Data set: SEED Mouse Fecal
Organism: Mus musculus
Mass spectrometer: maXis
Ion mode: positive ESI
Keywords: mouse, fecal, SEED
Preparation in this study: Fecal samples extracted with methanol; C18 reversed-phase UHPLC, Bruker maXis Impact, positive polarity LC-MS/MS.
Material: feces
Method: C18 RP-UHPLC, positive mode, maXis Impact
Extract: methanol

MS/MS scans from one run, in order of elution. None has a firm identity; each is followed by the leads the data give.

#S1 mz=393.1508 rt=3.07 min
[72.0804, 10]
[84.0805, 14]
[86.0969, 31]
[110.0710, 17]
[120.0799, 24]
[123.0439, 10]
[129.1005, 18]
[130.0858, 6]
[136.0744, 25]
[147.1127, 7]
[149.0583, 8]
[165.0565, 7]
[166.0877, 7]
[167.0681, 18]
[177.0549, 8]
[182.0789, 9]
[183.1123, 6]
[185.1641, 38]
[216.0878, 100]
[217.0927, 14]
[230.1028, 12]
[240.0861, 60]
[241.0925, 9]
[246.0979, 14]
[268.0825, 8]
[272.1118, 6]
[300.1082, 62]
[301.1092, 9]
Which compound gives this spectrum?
Tentatively COC(=O)NC(C(=O)OC)C(O)Cc1c(C)nc2n(C)c3nc[nH]c3c(=O)n12 (C16H20N6O6, [M+H]+).
Possible structures for C16H20N6O6 [M+H]+ (probability): COC(=O)NC(C(=O)OC)C(O)Cc1c(C)nc2n(C)c3nc[nH]c3c(=O)n12 (0.52); not listed (0.48)
Assigned peaks: 72.0804 = C4H10N+; 84.0805 = C5H10N+; 86.0969 = C5H12N+; 110.0710 = C5H8N3+; 120.0799 = C8H10N+; 123.0439 = C7H7O2+; 129.1005 = C6H13N2O+; 130.0858 = C6H12NO2+; 136.0744 = C8H10NO+; 147.1127 = C6H15N2O2+; 149.0583 = C9H9O2+; 177.0549 = C10H9O3+; 182.0789 = C9H12NO3+; 183.1123 = C9H15N2O2+; 241.0925 = C9H13N4O4+; 300.1082 = C14H14N5O3+

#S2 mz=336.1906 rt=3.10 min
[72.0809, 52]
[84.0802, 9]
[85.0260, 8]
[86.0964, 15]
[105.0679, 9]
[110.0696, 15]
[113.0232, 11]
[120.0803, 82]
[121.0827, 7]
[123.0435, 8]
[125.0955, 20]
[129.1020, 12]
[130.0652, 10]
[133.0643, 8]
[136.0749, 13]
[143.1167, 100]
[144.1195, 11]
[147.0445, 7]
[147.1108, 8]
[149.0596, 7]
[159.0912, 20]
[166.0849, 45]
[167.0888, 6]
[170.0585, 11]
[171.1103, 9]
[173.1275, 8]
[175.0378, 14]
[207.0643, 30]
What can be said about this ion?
Ion formula probably C17H26N3O4+.
Possible structures for C17H25N3O4 [M+H]+ (probability): Gly-Leu-Phe, CC(C)CC(NC(=O)CN)C(=O)NC(Cc1ccccc1)C(=O)O (0.16); Ala-Val-Phe, CC(N)C(=O)NC(C(=O)NC(Cc1ccccc1)C(=O)O)C(C)C (0.10); Val-Ala-Phe, CC(NC(=O)C(N)C(C)C)C(=O)NC(Cc1ccccc1)C(=O)O (0.10); not listed (0.64)
Assigned peaks: 72.0809 = C4H10N+; 84.0802 = C5H10N+; 86.0964 = C5H12N+; 105.0679 = C8H9+; 110.0696 = C5H8N3+; 113.0232 = C5H5O3+; 120.0803 = C8H10N+; 123.0435 = C7H7O2+; 125.0955 = C8H13O+; 129.1020 = C6H13N2O+; 130.0652 = C9H8N+; 133.0643 = C9H9O+; 136.0749 = C8H10NO+; 143.1167 = C7H15N2O+; 147.0445 = C9H7O2+; 147.1108 = C6H15N2O2+; 149.0596 = C9H9O2+; 159.0912 = C10H11N2+; 166.0849 = C9H12NO2+; 170.0585 = C11H8NO+; 171.1103 = C8H15N2O2+; 173.1275 = C8H17N2O2+; 175.0378 = C10H7O3+; 207.0643 = C11H11O4+

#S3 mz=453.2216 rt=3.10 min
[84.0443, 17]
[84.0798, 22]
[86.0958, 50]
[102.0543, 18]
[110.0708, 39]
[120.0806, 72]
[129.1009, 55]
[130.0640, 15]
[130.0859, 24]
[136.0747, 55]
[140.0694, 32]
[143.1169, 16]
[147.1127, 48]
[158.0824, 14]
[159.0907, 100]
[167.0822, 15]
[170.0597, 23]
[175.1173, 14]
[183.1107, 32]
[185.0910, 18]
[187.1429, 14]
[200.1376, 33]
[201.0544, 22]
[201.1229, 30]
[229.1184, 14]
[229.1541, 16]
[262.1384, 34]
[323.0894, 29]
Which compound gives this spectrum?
Fragments with one fitting formula: 102.0543 C4H8NO2+, 86.0958 C5H12N+, 84.0798 C5H10N+. Commonly read as 86.0958 (leucine or isoleucine immonium), 84.0798 (lysine or pipecolate immonium), though other structures fit.

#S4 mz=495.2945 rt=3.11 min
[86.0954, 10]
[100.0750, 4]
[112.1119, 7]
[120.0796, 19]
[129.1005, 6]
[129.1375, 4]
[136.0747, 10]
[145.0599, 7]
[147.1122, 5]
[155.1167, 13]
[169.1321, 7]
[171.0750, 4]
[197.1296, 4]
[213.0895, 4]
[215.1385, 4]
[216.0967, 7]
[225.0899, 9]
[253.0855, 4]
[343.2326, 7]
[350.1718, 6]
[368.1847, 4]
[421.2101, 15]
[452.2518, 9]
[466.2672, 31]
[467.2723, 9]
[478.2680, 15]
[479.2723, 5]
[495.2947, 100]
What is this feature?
Ion formula probably C28H39N4O4+.
Possible structures for C28H38N4O4 [M+H]+ (probability): O=C1CC2NCCCNCCCCN(CCCN1)C(=O)CCc1ccc(O)c(c1)Oc1ccc2cc1 (in silico) (0.15); not listed (0.85)
Assigned peaks: 86.0954 = C5H12N+; 100.0750 = C5H10NO+; 112.1119 = C7H14N+; 120.0796 = C8H10N+; 129.1005 = C6H13N2O+; 129.1375 = C7H17N2+; 136.0747 = C8H10NO+; 145.0599 = C5H9N2O3+; 147.1122 = C6H15N2O2+; 155.1167 = C8H15N2O+; 169.1321 = C9H17N2O+; 171.0750 = C7H11N2O3+; 213.0895 = C14H13O2+; 215.1385 = C10H19N2O3+; 216.0967 = C8H14N3O4+; 225.0899 = C15H13O2+; 253.0855 = C16H13O3+; 350.1718 = C22H24NO3+; 368.1847 = C22H26NO4+; 421.2101 = C25H29N2O4+; 452.2518 = C26H34N3O4+; 466.2672 = C27H36N3O4+; 478.2680 = C28H36N3O4+; 495.2947 = C28H39N4O4+ precursor

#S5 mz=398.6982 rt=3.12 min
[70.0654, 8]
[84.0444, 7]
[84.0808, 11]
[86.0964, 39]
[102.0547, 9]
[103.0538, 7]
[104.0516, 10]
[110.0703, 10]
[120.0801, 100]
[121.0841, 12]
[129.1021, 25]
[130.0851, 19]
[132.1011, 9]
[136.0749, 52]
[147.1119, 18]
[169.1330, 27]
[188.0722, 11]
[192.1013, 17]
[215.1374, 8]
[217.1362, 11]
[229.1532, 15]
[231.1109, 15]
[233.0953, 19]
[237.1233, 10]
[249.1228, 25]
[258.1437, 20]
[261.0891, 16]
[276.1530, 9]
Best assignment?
Fragments with one fitting formula: 102.0547 C4H8NO2+, 86.0964 C5H12N+, 84.0808 C5H10N+, 84.0444 C4H6NO+, 70.0654 C4H8N+. Commonly read as 86.0964 (leucine or isoleucine immonium), though other structures fit.

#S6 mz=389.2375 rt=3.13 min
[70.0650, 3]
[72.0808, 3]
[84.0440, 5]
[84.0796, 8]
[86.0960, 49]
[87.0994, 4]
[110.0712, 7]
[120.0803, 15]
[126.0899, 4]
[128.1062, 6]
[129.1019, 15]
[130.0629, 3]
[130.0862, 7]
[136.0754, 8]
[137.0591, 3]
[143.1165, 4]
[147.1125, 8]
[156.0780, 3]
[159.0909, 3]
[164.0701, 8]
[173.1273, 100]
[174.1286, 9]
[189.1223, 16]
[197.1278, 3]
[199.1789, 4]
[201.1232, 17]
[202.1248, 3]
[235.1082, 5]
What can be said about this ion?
Ion formula probably C17H33N4O6+.
Assigned peaks: 84.0440 = C4H6NO+; 84.0796 = C5H10N+; 86.0960 = C5H12N+; 110.0712 = C5H8N3+; 120.0803 = C8H10N+; 126.0899 = C7H12NO+; 128.1062 = C7H14NO+; 129.1019 = C6H13N2O+; 130.0862 = C6H12NO2+; 136.0754 = C8H10NO+; 143.1165 = C7H15N2O+; 147.1125 = C6H15N2O2+; 164.0701 = C9H10NO2+; 173.1273 = C8H17N2O2+; 189.1223 = C8H17N2O3+; 199.1789 = C11H23N2O+; 201.1232 = C9H17N2O3+

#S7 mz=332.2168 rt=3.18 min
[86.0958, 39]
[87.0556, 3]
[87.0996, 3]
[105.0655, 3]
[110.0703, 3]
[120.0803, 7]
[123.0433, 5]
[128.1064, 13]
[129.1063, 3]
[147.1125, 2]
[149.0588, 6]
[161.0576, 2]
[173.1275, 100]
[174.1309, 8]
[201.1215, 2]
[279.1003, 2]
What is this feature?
Tentatively Ser-Ile-Leu, CCC(C)C(NC(=O)C(N)CO)C(=O)NC(CC(C)C)C(=O)O or a related isomer (C15H29N3O5, [M+H]+). Class: Carboxylic acids and derivatives.
Possible structures for C15H29N3O5 [M+H]+ (probability): Ser-Ile-Ile, CCC(C)C(NC(=O)C(NC(=O)C(N)CO)C(C)CC)C(=O)O (0.16); Ser-Ile-Leu, CCC(C)C(NC(=O)C(N)CO)C(=O)NC(CC(C)C)C(=O)O (0.10); Ser-Leu-Leu, CC(C)CC(NC(=O)C(CC(C)C)NC(=O)C(N)CO)C(=O)O (0.04); Ser-Leu-Ile, CCC(C)C(NC(=O)C(CC(C)C)NC(=O)C(N)CO)C(=O)O (0.04); not listed (0.66)
Assigned peaks: 86.0958 = C5H12N+; 120.0803 = C8H10N+; 123.0433 = C7H7O2+; 128.1064 = C7H14NO+; 149.0588 = C9H9O2+; 173.1275 = C8H17N2O2+

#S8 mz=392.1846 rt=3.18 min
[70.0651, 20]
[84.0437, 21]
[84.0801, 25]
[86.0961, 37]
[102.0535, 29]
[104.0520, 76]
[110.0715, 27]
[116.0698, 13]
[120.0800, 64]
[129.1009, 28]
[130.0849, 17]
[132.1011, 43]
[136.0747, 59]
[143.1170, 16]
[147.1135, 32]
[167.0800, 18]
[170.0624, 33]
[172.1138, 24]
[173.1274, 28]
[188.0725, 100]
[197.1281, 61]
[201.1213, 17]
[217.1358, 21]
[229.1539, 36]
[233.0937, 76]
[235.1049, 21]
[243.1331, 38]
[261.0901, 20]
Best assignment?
Likely formula C16H29N3O6S ([M+H]+, ion C16H30N3O6S+).
Assigned peaks: 70.0651 = C4H8N+; 84.0437 = C4H6NO+; 84.0801 = C5H10N+; 86.0961 = C5H12N+; 102.0535 = C4H8NO2+; 104.0520 = C4H10NS+; 110.0715 = C5H8N3+; 116.0698 = C5H10NO2+; 120.0800 = C8H10N+; 129.1009 = C6H13N2O+; 130.0849 = C6H12NO2+; 132.1011 = C6H14NO2+; 136.0747 = C8H10NO+; 143.1170 = C7H15N2O+; 147.1135 = C6H15N2O2+; 167.0800 = C8H11N2O2+; 170.0624 = C8H12NOS+; 172.1138 = C9H18NS+; 173.1274 = C8H17N2O2+; 188.0725 = C8H14NO2S+; 197.1281 = C10H17N2O2+; 201.1213 = C9H17N2O3+; 217.1358 = C10H21N2OS+; 229.1539 = C11H21N2O3+; 233.0937 = C9H17N2O3S+; 243.1331 = C11H19N2O4+

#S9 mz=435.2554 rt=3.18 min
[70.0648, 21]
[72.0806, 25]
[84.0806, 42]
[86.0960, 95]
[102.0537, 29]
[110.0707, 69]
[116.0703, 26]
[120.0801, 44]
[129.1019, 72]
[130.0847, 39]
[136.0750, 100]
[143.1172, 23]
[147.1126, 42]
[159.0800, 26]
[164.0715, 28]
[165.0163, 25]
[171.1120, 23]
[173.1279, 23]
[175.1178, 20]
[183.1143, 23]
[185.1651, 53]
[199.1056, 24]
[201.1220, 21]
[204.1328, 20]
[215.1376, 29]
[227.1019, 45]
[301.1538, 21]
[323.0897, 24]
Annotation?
Fragments with one fitting formula: 116.0703 C5H10NO2+, 102.0537 C4H8NO2+, 86.0960 C5H12N+, 84.0806 C5H10N+, 72.0806 C4H10N+, 70.0648 C4H8N+. Commonly read as 86.0960 (leucine or isoleucine immonium), 84.0806 (lysine or pipecolate immonium), 70.0648 (proline immonium), though other structures fit.

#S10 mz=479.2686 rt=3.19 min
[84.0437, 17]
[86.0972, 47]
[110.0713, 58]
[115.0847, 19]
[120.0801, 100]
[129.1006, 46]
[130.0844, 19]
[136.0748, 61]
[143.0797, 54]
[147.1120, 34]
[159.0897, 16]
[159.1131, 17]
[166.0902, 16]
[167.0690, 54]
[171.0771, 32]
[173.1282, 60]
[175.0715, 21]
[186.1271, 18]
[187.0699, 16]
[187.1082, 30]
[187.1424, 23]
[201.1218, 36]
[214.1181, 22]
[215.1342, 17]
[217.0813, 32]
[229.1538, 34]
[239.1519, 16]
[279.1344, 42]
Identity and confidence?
Fragments with one fitting formula: 115.0847 C5H11N2O+, 86.0972 C5H12N+. Commonly read as 86.0972 (leucine or isoleucine immonium), though other structures fit.

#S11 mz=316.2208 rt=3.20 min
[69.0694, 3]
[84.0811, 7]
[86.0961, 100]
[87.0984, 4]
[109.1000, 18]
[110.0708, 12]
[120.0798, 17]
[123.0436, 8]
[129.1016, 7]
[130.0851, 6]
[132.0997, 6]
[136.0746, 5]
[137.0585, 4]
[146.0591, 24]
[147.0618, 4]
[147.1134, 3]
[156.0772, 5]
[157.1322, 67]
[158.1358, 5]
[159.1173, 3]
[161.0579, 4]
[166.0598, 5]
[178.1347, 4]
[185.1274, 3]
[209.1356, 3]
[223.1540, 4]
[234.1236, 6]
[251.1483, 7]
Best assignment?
Ion formula probably C15H30N3O4+.
Assigned peaks: 84.0811 = C5H10N+; 86.0961 = C5H12N+; 109.1000 = C8H13+; 110.0708 = C5H8N3+; 120.0798 = C8H10N+; 123.0436 = C7H7O2+; 129.1016 = C6H13N2O+; 130.0851 = C6H12NO2+; 132.0997 = C6H14NO2+; 136.0746 = C8H10NO+; 146.0591 = C9H8NO+; 157.1322 = C8H17N2O+; 161.0579 = C10H9O2+; 166.0598 = C7H8N3O2+

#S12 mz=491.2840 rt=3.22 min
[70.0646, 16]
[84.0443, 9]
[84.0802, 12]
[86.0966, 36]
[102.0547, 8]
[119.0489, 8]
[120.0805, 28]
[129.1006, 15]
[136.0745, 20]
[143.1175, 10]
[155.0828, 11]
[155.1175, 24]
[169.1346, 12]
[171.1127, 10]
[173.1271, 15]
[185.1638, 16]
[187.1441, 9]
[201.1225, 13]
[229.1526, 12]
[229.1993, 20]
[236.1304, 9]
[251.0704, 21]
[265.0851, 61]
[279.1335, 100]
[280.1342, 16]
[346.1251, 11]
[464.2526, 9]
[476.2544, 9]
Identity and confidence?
Likely formula C25H38N4O6 ([M+H]+, ion C25H39N4O6+).
Possible structures for C25H38N4O6 [M+H]+ (probability): CCC(C)C(N)C(=O)NC(C(=O)N1CCCC1C(=O)NC(Cc1ccc(O)cc1)C(=O)O)C(C)C (in silico) (0.06); CC(C)CC(N)C(=O)NC(C(=O)N1CCCC1C(=O)NC(Cc1ccc(O)cc1)C(=O)O)C(C)C (in silico) (0.04); not listed (0.90)
Assigned peaks: 70.0646 = C4H8N+; 84.0443 = C4H6NO+; 84.0802 = C5H10N+; 86.0966 = C5H12N+; 102.0547 = C4H8NO2+; 119.0489 = C8H7O+; 120.0805 = C8H10N+; 129.1006 = C6H13N2O+; 136.0745 = C8H10NO+; 143.1175 = C7H15N2O+; 155.0828 = C12H11+; 155.1175 = C8H15N2O+; 171.1127 = C8H15N2O2+; 173.1271 = C8H17N2O2+; 185.1638 = C10H21N2O+; 187.1441 = C9H19N2O2+; 201.1225 = C9H17N2O3+; 229.1526 = C11H21N2O3+; 229.1993 = C11H25N4O+; 251.0704 = C16H11O3+; 265.0851 = C17H13O3+; 279.1335 = C14H19N2O4+; 346.1251 = C18H20NO6+

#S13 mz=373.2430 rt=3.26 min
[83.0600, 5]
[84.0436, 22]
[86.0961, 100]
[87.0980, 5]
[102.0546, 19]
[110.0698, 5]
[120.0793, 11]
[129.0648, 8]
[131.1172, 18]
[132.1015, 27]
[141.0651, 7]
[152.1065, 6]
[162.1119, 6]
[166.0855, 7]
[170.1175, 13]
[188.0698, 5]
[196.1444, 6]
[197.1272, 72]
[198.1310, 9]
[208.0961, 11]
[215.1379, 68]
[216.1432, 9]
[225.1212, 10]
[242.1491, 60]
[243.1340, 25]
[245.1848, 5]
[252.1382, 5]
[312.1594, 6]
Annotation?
Likely formula C17H32N4O5 ([M+H]+, ion C17H33N4O5+).
Assigned peaks: 83.0600 = C4H7N2+; 84.0436 = C4H6NO+; 86.0961 = C5H12N+; 102.0546 = C4H8NO2+; 110.0698 = C5H8N3+; 120.0793 = C8H10N+; 129.0648 = C5H9N2O2+; 131.1172 = C6H15N2O+; 132.1015 = C6H14NO2+; 141.0651 = C6H9N2O2+; 152.1065 = C9H14NO+; 162.1119 = C7H16NO3+; 166.0855 = C9H12NO2+; 170.1175 = C9H16NO2+; 188.0698 = C11H10NO2+; 196.1444 = C10H18N3O+; 197.1272 = C10H17N2O2+; 215.1379 = C10H19N2O3+; 225.1212 = C11H17N2O3+; 242.1491 = C11H20N3O3+; 245.1848 = C12H25N2O3+

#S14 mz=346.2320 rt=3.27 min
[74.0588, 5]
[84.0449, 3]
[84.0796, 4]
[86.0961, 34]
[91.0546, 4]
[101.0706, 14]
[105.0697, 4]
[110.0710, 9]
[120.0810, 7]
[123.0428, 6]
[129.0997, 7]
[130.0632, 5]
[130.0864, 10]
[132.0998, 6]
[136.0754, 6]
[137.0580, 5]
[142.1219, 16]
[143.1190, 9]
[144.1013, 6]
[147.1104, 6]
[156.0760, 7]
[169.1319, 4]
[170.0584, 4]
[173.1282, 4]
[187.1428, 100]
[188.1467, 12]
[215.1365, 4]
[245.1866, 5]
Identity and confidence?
Tentatively Thr-Leu-Ile, CCC(C)C(NC(=O)C(CC(C)C)NC(=O)C(N)C(C)O)C(=O)O or a related isomer (C16H31N3O5, [M+H]+). Class: Polypeptides.
Possible structures for C16H31N3O5 [M+H]+ (probability): Thr-Ile-Leu, CCC(C)C(NC(=O)C(N)C(C)O)C(=O)NC(CC(C)C)C(=O)O (0.10); Thr-Ile-Ile, CCC(C)C(NC(=O)C(NC(=O)C(N)C(C)O)C(C)CC)C(=O)O (0.08); Thr-Leu-Ile, CCC(C)C(NC(=O)C(CC(C)C)NC(=O)C(N)C(C)O)C(=O)O (0.05); Thr-Leu-Leu, CC(C)CC(NC(=O)C(CC(C)C)NC(=O)C(N)C(C)O)C(=O)O (0.04); not listed (0.73)
Assigned peaks: 74.0588 = C3H8NO+; 84.0796 = C5H10N+; 86.0961 = C5H12N+; 91.0546 = C7H7+; 101.0706 = C4H9N2O+; 110.0710 = C5H8N3+; 120.0810 = C8H10N+; 123.0428 = C7H7O2+; 129.0997 = C6H13N2O+; 130.0632 = C9H8N+; 130.0864 = C6H12NO2+; 132.0998 = C6H14NO2+; 136.0754 = C8H10NO+; 137.0580 = C8H9O2+; 142.1219 = C8H16NO+; 144.1013 = C7H14NO2+; 147.1104 = C6H15N2O2+; 156.0760 = C6H10N3O2+; 187.1428 = C9H19N2O2+

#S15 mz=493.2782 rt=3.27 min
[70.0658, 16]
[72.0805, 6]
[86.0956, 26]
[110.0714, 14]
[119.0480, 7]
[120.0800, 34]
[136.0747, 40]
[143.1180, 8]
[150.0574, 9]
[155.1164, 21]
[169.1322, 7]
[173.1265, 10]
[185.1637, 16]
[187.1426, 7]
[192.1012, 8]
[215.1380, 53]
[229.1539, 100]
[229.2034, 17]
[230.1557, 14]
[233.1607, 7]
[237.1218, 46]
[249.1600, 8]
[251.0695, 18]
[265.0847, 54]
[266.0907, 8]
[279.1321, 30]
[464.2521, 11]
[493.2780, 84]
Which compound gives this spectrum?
Likely formula C28H36N4O4 ([M+H]+, ion C28H37N4O4+). A better scan would help confirm this.
Possible structures for C28H36N4O4 [M+H]+ (probability): O=C1C2c3cc(ccc3OC2c2ccc(O)cc2)C2CC(O)=NCCCN1CCCCNCCCN2 (0.22); O=C1CC2NCCCNCCCCN(CCCN1)C(=O)C=Cc1ccc(O)c(c1)Oc1ccc2cc1 (0.12); O=C1CC2NCCCNCCCCN(CCCN1)C(=O)C1c3c(cccc32)OC1c1ccc(O)cc1 (0.12); not listed (0.54)
Assigned peaks: 70.0658 = C4H8N+; 72.0805 = C4H10N+; 86.0956 = C5H12N+; 110.0714 = C5H8N3+; 119.0480 = C8H7O+; 120.0800 = C8H10N+; 136.0747 = C8H10NO+; 143.1180 = C7H15N2O+; 155.1164 = C8H15N2O+; 169.1322 = C9H17N2O+; 173.1265 = C8H17N2O2+; 185.1637 = C10H21N2O+; 187.1426 = C9H19N2O2+; 192.1012 = C11H14NO2+; 215.1380 = C10H19N2O3+; 229.1539 = C11H21N2O3+; 229.2034 = C11H25N4O+; 237.1218 = C12H17N2O3+; 251.0695 = C16H11O3+; 265.0847 = C17H13O3+; 279.1321 = C14H19N2O4+; 464.2521 = C27H34N3O4+; 493.2780 = C28H37N4O4+ precursor

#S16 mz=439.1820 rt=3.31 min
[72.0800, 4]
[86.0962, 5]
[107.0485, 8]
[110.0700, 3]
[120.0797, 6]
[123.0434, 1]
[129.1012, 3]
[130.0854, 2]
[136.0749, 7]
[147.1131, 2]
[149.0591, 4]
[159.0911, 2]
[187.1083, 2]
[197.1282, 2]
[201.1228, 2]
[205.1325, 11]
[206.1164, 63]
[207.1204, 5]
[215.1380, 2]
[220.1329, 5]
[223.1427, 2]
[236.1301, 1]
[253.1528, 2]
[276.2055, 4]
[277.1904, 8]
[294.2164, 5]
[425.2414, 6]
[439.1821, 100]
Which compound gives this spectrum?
Ion formula probably C24H27N2O6+. A better scan would help confirm this.
Assigned peaks: 72.0800 = C4H10N+; 86.0962 = C5H12N+; 107.0485 = C7H7O+; 120.0797 = C8H10N+; 129.1012 = C6H13N2O+; 136.0749 = C8H10NO+; 149.0591 = C9H9O2+; 205.1325 = C12H17N2O+; 206.1164 = C12H16NO2+; 220.1329 = C13H18NO2+; 439.1821 = C24H27N2O6+ precursor

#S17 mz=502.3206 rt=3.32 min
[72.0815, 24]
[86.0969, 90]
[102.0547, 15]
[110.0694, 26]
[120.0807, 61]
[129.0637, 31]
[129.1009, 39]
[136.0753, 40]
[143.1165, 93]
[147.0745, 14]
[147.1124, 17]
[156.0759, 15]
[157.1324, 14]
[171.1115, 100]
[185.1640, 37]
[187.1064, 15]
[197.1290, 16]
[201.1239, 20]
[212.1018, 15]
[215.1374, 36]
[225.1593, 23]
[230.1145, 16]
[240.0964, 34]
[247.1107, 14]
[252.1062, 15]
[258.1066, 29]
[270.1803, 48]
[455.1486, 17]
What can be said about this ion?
Fragments with one fitting formula: 102.0547 C4H8NO2+, 86.0969 C5H12N+, 72.0815 C4H10N+. Commonly read as 86.0969 (leucine or isoleucine immonium), though other structures fit.

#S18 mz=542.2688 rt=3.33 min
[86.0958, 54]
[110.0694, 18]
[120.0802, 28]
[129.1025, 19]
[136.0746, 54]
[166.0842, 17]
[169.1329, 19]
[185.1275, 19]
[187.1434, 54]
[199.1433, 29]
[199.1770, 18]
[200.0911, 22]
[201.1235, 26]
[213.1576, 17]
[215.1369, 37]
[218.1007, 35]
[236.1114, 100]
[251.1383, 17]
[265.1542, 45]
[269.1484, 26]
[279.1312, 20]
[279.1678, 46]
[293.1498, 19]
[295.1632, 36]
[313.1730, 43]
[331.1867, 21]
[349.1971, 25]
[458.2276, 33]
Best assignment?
Likely formula C25H39N3O10 ([M+H]+, ion C25H40N3O10+). Class: Carboxylic acids and derivatives. A better scan would help confirm this.
Possible structures for C25H39N3O10 [M+H]+ (probability): CCC(C)C(NC(=O)C(NCC(=O)C(O)C(O)C(O)CO)C(C)O)C(=O)NC(Cc1ccccc1)C(=O)O (in silico) (0.07); CC(C)CC(NC(=O)C(NCC(=O)C(O)C(O)C(O)CO)C(C)O)C(=O)NC(Cc1ccccc1)C(=O)O (in silico) (0.06); not listed (0.87)
Assigned peaks: 86.0958 = C5H12N+; 110.0694 = C5H8N3+; 120.0802 = C8H10N+; 129.1025 = C6H13N2O+; 136.0746 = C8H10NO+; 166.0842 = C9H12NO2+; 169.1329 = C9H17N2O+; 185.1275 = C9H17N2O2+; 187.1434 = C9H19N2O2+; 199.1433 = C10H19N2O2+; 199.1770 = C11H23N2O+; 200.0911 = C9H14NO4+; 201.1235 = C9H17N2O3+; 213.1576 = C11H21N2O2+; 215.1369 = C10H19N2O3+; 218.1007 = C9H16NO5+; 236.1114 = C9H18NO6+; 251.1383 = C13H19N2O3+; 269.1484 = C13H21N2O4+; 279.1312 = C14H19N2O4+; 279.1678 = C15H23N2O3+; 295.1632 = C15H23N2O4+; 313.1730 = C15H25N2O5+; 458.2276 = C24H32N3O6+

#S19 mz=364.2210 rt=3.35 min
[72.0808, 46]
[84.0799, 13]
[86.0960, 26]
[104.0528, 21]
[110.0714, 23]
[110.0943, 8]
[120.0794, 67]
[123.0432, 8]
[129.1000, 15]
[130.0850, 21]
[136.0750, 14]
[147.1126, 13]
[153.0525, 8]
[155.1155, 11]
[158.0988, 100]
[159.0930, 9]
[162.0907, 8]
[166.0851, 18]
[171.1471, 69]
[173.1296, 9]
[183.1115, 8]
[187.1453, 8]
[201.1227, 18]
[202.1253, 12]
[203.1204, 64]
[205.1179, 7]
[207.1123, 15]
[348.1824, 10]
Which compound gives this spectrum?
Likely formula C19H29N3O4 ([M+H]+, ion C19H30N3O4+). Class: Polypeptides.
Assigned peaks: 72.0808 = C4H10N+; 84.0799 = C5H10N+; 86.0960 = C5H12N+; 110.0714 = C5H8N3+; 110.0943 = C7H12N+; 120.0794 = C8H10N+; 123.0432 = C7H7O2+; 129.1000 = C6H13N2O+; 130.0850 = C6H12NO2+; 136.0750 = C8H10NO+; 147.1126 = C6H15N2O2+; 155.1155 = C8H15N2O+; 162.0907 = C10H12NO+; 166.0851 = C9H12NO2+; 171.1471 = C9H19N2O+; 173.1296 = C13H17+; 183.1115 = C9H15N2O2+; 187.1453 = C14H19+; 201.1227 = C9H17N2O3+; 205.1179 = C8H17N2O4+; 207.1123 = C11H15N2O2+
